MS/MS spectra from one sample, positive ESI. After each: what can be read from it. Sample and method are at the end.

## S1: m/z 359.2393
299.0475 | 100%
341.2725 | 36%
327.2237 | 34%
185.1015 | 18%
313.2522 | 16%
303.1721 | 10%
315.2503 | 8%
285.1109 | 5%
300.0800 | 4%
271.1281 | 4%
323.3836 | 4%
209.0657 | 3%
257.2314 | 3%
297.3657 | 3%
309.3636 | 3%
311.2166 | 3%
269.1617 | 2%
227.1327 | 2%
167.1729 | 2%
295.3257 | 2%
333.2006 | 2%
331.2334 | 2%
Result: Reads as siloxane background ion. A better scan would help confirm this. (p = 0.92). Eluted at 11.7 min.

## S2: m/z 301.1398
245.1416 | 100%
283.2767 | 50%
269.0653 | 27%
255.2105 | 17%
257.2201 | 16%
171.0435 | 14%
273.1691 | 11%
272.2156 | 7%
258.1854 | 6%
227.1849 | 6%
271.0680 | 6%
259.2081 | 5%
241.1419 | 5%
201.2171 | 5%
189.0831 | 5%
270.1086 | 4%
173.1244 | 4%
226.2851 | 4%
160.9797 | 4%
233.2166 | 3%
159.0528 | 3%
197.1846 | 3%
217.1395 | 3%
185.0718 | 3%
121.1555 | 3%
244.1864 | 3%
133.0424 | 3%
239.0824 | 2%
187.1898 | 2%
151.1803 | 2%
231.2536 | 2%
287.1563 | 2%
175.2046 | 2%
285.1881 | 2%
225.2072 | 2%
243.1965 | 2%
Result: Tentative composition C16H22NaO4+. Another ion of the same compound would help confirm this. Much of the strong signal is not assigned to this ion. Eluted at 11.8 min.

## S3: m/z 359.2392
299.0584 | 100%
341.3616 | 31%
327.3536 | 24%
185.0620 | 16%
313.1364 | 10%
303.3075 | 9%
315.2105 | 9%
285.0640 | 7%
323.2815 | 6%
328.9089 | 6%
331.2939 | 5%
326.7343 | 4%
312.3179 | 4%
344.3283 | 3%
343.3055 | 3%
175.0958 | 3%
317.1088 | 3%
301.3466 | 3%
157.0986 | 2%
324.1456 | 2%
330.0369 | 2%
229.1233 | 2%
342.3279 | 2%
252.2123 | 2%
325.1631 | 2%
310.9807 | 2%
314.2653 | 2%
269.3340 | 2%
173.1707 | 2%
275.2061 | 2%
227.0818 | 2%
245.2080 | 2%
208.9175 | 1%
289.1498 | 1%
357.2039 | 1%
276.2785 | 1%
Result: Reads as siloxane background ion. A better scan would help confirm this. (p = 0.93). Eluted at 11.8 min.

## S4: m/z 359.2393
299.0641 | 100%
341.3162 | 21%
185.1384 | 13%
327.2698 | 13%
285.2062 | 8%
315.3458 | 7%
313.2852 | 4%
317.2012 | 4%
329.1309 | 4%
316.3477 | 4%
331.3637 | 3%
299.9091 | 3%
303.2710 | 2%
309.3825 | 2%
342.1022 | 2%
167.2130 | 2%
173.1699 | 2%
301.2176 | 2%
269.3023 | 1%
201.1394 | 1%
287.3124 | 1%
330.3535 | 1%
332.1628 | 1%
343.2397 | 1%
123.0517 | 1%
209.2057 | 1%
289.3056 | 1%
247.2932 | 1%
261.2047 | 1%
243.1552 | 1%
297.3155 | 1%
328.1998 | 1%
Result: Reads as siloxane background ion. A better scan would help confirm this. (p = 0.93). Eluted at 11.8 min.

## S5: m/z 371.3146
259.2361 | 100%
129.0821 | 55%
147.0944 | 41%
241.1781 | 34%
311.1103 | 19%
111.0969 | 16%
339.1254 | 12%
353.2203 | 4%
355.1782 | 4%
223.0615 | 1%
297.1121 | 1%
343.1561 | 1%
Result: Tentative composition C22H43O4+. A better scan would help confirm this. Much of the strong signal is not assigned to this ion. Eluted at 11.7 min.

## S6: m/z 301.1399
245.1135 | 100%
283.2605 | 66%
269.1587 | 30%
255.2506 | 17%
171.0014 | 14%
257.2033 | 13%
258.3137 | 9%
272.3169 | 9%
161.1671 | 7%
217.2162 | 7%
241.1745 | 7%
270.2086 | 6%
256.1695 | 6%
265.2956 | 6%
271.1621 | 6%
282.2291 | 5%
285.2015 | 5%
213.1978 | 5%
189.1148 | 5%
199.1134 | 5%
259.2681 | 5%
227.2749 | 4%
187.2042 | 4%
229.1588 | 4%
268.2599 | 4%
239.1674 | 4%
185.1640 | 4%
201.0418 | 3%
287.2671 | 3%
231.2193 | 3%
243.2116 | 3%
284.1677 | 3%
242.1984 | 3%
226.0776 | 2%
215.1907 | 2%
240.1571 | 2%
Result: Tentative composition C16H22NaO4+. Another ion of the same compound would help confirm this. Much of the strong signal is not assigned to this ion. Eluted at 11.8 min.

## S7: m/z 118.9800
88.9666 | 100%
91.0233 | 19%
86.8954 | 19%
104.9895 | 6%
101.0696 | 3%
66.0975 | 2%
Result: Reads as inorganic or metal-containing ion. A better scan would help confirm this. (p = 0.78). Eluted at 11.8 min.

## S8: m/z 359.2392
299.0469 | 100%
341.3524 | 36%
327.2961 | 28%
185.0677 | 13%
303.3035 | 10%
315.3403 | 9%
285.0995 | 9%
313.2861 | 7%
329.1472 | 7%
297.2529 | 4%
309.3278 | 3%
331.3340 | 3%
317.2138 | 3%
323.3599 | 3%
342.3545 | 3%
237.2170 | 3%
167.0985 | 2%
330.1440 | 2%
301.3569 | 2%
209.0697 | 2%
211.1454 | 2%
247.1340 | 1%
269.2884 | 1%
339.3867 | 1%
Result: Reads as siloxane background ion. A better scan would help confirm this. (p = 0.93). Eluted at 11.8 min.

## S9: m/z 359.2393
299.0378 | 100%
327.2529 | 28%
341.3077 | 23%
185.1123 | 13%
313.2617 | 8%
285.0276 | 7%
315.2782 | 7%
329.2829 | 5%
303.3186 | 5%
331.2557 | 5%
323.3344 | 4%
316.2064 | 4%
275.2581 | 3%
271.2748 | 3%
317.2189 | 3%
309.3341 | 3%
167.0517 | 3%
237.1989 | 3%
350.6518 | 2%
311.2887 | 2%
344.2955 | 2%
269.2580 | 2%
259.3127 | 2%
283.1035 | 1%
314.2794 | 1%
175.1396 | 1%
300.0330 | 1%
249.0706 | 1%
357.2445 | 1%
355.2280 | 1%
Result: Reads as siloxane background ion. A better scan would help confirm this. (p = 0.93). Eluted at 11.8 min.

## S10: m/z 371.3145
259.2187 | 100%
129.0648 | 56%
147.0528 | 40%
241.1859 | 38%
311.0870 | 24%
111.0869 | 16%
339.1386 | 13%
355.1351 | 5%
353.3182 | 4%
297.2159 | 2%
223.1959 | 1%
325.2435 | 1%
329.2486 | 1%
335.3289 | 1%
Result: Tentative composition C22H43O4+. A better scan would help confirm this. Much of the strong signal is not assigned to this ion. Eluted at 11.7 min.

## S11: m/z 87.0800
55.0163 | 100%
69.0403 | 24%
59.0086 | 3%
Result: Tentative composition C5H11O+. Much of the strong signal is not assigned to this ion. Eluted at 11.8 min.

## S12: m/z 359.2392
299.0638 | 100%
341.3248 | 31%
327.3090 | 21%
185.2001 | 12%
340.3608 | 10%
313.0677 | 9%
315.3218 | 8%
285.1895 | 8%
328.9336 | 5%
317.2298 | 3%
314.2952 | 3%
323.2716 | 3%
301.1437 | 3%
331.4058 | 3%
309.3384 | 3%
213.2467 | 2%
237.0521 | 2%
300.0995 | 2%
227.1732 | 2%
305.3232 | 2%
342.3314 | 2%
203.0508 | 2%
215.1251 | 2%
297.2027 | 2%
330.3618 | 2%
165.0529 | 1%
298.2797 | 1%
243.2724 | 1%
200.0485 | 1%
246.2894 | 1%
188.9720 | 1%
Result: Reads as siloxane background ion. A better scan would help confirm this. (p = 0.93). Eluted at 11.8 min.

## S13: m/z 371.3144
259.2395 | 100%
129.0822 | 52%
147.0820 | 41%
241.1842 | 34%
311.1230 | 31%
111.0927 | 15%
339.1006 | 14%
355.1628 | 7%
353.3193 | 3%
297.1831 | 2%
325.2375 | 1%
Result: Tentative composition C22H43O4+. A better scan would help confirm this. Much of the strong signal is not assigned to this ion. Eluted at 11.8 min.

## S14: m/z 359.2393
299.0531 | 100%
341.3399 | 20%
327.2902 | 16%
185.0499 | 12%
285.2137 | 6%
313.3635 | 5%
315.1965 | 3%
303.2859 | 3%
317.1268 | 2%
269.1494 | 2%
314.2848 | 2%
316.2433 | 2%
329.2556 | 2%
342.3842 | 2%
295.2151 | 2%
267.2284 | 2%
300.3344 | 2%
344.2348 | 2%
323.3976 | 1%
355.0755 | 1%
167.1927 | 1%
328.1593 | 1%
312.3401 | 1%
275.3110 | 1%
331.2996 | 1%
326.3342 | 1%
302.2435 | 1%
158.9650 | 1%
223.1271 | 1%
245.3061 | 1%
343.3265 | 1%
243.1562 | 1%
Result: Reads as siloxane background ion. A better scan would help confirm this. (p = 0.93). Eluted at 11.8 min.

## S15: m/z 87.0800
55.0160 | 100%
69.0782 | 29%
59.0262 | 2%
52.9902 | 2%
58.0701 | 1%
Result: Tentative composition C5H11O+. A better scan would help confirm this. Much of the strong signal is not assigned to this ion. Eluted at 11.7 min.

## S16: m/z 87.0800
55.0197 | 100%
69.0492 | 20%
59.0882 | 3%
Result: Tentative composition C5H11O+. A better scan would help confirm this. Much of the strong signal is not assigned to this ion. Eluted at 11.8 min.

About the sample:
Source: Homo sapiens
MS platform: LTQ Orbitrap Velos (Thermo Scientific)
Material: maternal plasma
Study: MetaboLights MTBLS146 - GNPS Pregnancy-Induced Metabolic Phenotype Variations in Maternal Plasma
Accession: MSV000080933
